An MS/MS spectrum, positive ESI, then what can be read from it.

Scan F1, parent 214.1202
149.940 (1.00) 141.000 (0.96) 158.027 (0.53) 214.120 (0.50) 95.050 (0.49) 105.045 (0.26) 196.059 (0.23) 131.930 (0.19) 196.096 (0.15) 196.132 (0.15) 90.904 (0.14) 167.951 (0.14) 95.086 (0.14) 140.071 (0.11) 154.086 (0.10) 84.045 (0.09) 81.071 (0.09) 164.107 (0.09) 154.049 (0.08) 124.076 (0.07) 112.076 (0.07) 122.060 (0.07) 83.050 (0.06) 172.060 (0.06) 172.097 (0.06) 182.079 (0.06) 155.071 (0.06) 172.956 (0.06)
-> Low-mass fragments fit 155.071 C8H11O3+, 140.071 C7H10NO2+, 124.076 C7H10NO+, 122.060 C7H8NO+, 112.076 C6H10NO+, 95.086 C7H11+, 95.050 C6H7O+, 84.045 C4H6NO+, 83.050 C5H7O+, 81.071 C6H9+. Eluted at 67 s.

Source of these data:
Source given for the study: Microbiota
Acquired on: Q Exactive
Material: coral reef dissolved organic matter
Method: Q Exactive
Dataset: 190325 TX CU18 MCSMAC MeOH H20 FA
Tags: DOM, Coral Reef
Accession: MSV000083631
